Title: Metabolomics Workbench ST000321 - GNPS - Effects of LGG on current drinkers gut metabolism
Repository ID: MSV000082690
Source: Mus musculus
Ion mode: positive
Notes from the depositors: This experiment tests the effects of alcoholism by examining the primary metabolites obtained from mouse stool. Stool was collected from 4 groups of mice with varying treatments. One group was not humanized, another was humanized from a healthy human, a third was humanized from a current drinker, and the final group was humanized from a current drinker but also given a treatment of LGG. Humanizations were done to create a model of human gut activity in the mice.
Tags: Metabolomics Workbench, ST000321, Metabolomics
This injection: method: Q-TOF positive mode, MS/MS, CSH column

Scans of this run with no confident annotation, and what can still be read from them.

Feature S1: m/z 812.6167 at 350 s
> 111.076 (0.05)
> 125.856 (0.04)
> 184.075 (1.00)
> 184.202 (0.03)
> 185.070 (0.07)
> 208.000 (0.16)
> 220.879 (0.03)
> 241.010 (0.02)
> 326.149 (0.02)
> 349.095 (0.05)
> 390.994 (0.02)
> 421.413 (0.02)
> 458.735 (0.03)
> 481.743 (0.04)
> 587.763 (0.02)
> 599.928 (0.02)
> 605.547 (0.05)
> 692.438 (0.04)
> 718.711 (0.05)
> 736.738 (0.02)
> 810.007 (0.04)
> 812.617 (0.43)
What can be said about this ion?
Likely formula C46H86NO8P ([M+H]+, ion C46H87NO8P+). Likely class: Glycerophospholipids. (p = 0.80).
Assigned peaks: 184.075: C12H10NO+ | 208.000: C5H7NO6P+ | 605.547: C39H73O4+ | 812.617: C46H87NO8P+ precursor

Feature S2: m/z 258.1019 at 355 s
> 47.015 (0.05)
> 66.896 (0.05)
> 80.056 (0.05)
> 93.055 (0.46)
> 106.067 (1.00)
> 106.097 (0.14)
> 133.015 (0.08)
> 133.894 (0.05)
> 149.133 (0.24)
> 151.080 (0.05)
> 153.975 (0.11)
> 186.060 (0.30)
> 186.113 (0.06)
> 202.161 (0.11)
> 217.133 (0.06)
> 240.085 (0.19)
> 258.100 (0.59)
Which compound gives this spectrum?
Fragments with one fitting formula: 106.097 C3H12N3O+.

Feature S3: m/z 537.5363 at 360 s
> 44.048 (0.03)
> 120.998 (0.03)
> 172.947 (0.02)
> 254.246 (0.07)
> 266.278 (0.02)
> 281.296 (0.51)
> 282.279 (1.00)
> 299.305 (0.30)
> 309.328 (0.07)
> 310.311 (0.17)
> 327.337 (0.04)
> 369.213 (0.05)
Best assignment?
[M+H]+ of C34H68N2O2; a weak lead is N-[2-(hexadecanoylamino)ethyl]hexadecanamide, CCCCCCCCCCCCCCCC(=O)NCCNC(=O)CCCCCCCCCCCCCCC or something close to it. Likely class: Fatty Acyls. This scan alone may not settle the call. (p = 0.68).
Assigned peaks: 282.279: C18H36NO+ | 299.305: C18H39N2O+
Possible structures for C34H68N2O2 [M+H]+ (probability): N-[2-(hexadecanoylamino)ethyl]hexadecanamide, CCCCCCCCCCCCCCCC(=O)NCCNC(=O)CCCCCCCCCCCCCCC 68% | 2-hexyl-N-[2-(2-hexyldecanoylamino)ethyl]decanamide, CCCCCCCCC(CCCCCC)C(=O)NCCNC(=O)C(CCCCCC)CCCCCCCC 4% | something else 28%

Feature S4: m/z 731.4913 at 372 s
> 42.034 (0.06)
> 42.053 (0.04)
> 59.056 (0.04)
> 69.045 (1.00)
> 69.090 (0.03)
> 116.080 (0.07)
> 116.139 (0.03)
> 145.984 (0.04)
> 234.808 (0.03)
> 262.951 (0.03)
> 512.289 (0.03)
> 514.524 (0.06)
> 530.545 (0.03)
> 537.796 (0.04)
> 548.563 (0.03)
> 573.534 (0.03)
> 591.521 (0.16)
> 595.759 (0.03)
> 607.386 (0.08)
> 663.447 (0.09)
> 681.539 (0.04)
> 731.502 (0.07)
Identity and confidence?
Fragments with one fitting formula: 69.045 C3H5N2+, 42.034 C2H4N+.

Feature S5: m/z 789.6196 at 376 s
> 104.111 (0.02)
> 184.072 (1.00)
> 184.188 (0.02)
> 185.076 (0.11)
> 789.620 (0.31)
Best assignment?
A weak lead: PC 36:1, C44H86NO8P, [M+H]+. What was isolated is the M+1 isotope of that ion. (p = 0.64)

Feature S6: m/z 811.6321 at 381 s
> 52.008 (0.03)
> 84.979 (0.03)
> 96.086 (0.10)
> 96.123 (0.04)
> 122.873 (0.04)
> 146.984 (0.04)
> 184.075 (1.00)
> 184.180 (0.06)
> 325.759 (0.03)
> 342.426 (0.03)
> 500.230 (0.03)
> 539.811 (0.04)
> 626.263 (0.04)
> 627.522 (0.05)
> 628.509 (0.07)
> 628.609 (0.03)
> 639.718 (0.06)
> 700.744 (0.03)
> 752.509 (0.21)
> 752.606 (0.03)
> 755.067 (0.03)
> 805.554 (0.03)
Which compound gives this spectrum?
Ion formula probably C46H88N2O7P+. Likely class: Glycerophospholipids. (p = 0.74).
Assigned peaks: 184.075: C12H10NO+ | 627.522: C36H72N2O4P+

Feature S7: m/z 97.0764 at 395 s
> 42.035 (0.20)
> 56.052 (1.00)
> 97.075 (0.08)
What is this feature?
The ion is C5H9N2+. This scan alone may not settle the call. Much of the strong signal is not assigned to this ion.

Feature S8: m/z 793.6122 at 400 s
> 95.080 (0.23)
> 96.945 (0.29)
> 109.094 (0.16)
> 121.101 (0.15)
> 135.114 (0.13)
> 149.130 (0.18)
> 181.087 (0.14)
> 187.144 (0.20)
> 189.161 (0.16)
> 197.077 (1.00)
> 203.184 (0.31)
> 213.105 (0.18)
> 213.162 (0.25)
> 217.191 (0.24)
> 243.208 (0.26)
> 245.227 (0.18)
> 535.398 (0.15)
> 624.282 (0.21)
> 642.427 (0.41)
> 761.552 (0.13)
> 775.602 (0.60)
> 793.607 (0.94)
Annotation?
Mass differences fit H2O to 775.602. Fragments with one fitting formula: 121.101 C9H13+.

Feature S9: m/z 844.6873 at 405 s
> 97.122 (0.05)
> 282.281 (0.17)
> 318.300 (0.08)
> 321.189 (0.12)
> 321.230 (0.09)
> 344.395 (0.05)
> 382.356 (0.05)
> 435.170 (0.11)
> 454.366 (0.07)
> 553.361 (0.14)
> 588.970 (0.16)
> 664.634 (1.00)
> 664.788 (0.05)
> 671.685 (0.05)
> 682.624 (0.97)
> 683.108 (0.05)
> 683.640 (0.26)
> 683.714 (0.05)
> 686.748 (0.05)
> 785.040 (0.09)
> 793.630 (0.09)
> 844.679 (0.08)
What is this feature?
Likely the lipid HexCer 42:1;O4 (C48H93NO10, [M+H]+). (p = 0.74).
Assigned peaks: 318.300: C18H40NO3+ | 321.189: C15H29O7+ | 454.366: C30H48NO2+ | 682.624: C46H82O3+• | 844.679: C48H94NO10+ precursor

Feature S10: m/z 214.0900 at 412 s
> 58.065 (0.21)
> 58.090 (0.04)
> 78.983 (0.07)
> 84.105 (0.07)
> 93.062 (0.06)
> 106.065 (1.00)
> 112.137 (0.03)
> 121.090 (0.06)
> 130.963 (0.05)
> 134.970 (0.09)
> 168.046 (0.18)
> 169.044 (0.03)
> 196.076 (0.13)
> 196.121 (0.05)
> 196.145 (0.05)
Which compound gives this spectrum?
Likely formula C10H15NO2S ([M+H]+, ion C10H16NO2S+). (p = 0.88).
Assigned peaks: 58.065: C3H8N+ | 106.065: C7H8N+

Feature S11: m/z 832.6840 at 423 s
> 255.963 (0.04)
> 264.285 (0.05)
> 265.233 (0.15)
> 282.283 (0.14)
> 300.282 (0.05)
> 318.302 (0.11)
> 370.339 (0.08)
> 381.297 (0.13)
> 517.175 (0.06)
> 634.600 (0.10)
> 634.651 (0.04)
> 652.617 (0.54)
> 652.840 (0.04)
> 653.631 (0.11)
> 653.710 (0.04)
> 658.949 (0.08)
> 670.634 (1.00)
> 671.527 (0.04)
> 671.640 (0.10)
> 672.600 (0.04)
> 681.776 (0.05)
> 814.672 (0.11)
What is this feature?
The ion is C47H94NO10+. This scan alone may not settle the call.

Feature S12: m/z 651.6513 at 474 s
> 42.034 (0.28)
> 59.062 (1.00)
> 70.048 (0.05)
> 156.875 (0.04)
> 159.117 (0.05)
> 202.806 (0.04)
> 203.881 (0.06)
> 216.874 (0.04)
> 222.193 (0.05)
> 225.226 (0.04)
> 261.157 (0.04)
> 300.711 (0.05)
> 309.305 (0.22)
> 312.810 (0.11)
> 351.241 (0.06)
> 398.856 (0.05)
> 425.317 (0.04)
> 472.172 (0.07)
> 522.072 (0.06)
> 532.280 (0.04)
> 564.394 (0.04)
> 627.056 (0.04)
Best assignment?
Fragments with one fitting formula: 159.117 C12H15+, 42.034 C2H4N+.

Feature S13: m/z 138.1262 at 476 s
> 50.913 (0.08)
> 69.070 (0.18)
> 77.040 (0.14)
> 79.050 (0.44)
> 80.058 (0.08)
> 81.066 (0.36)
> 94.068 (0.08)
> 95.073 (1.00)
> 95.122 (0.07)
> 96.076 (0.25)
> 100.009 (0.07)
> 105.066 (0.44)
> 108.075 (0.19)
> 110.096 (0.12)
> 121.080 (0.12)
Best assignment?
Fragments with one fitting formula: 110.096 C7H12N+, 69.070 C5H9+.

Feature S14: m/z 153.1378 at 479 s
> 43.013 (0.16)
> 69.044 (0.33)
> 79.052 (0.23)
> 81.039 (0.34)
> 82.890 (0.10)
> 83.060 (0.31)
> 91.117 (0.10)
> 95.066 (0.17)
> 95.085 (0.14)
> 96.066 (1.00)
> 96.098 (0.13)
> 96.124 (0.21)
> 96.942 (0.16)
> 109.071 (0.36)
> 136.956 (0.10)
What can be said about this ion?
Fragments with one fitting formula: 95.085 C7H11+, 83.060 C4H7N2+.

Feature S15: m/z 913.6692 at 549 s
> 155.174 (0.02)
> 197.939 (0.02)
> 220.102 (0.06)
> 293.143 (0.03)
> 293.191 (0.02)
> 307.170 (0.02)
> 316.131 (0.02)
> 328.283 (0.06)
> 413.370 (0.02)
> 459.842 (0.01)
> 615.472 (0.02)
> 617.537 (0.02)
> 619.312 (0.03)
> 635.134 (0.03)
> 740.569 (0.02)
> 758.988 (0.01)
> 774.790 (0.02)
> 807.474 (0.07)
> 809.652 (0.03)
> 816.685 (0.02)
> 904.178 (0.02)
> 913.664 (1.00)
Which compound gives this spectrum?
The ion is C57H94KO6+. This ion alone may not settle the call.

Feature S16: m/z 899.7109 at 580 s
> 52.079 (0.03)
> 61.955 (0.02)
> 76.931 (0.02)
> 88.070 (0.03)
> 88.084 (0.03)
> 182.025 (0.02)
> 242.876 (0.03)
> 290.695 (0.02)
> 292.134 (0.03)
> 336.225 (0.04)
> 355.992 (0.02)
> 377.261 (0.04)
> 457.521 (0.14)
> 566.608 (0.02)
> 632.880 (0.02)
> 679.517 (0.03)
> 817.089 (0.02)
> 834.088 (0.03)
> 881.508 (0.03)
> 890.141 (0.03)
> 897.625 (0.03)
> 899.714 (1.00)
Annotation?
The ion is C57H96NaO6+. This ion alone may not settle the call.

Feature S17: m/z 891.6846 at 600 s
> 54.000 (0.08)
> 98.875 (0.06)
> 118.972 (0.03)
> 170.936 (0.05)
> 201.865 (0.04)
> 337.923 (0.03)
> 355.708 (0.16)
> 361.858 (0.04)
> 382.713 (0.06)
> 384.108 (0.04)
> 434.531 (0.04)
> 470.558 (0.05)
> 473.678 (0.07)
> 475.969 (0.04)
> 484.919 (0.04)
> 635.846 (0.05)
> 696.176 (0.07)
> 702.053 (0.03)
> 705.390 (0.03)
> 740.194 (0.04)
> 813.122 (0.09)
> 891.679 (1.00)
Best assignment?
The ion is C55H96KO6+. This ion alone may not settle the call.

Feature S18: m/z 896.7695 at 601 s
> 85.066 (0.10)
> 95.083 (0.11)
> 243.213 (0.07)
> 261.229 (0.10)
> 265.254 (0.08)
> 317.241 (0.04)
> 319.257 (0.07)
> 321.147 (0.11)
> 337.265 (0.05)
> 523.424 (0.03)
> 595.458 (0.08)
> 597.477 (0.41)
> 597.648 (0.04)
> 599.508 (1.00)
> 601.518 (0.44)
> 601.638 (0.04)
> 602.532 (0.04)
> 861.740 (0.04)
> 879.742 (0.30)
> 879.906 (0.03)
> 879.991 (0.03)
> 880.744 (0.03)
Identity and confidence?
The ion is C57H102NO6+. Likely class: Glycerolipids. (p = 0.99).
Assigned peaks: 321.147: C21H21O3+ | 597.477: C38H63NO4+• | 601.518: C39H69O4+ | 879.742: C57H99O6+ (loss of NH3)

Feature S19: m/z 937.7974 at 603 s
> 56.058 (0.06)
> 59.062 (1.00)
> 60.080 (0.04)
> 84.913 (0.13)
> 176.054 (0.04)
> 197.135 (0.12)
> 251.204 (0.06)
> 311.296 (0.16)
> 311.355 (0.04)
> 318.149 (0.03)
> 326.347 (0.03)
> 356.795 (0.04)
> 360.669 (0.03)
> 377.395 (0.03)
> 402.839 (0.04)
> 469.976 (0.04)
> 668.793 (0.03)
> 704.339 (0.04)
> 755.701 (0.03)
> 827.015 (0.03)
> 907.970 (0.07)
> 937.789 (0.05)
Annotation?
The ion is C59H105N2O6+. This ion alone may not settle the call. Much of the strong signal is not assigned to this ion.

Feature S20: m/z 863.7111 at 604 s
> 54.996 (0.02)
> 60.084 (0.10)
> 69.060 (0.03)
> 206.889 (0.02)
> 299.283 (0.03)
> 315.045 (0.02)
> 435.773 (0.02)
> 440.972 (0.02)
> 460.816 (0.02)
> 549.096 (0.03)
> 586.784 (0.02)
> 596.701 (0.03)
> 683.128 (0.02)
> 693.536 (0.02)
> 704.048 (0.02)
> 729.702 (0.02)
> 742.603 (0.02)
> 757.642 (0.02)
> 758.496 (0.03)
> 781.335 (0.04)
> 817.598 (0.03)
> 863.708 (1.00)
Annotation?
Ion formula probably C54H96NaO6+. This ion alone may not settle the call.

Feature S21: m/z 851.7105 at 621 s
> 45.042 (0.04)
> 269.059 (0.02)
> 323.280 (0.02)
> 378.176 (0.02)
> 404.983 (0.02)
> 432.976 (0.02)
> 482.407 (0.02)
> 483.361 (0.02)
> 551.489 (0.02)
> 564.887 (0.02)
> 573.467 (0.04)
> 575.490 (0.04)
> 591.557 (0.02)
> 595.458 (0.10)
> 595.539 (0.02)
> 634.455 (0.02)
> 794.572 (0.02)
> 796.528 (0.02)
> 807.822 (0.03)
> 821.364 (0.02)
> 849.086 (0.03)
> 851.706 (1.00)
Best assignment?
The ion is C53H96NaO6+. This ion alone may not settle the call.

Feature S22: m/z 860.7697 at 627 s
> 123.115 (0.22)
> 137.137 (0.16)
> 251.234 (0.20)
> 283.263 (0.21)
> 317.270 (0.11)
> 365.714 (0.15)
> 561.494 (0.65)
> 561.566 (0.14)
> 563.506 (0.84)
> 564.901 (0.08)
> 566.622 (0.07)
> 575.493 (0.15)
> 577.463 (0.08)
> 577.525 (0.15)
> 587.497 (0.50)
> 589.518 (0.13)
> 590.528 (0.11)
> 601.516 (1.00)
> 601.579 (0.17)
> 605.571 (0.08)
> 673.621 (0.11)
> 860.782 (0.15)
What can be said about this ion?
The ion is C54H102NO6+.
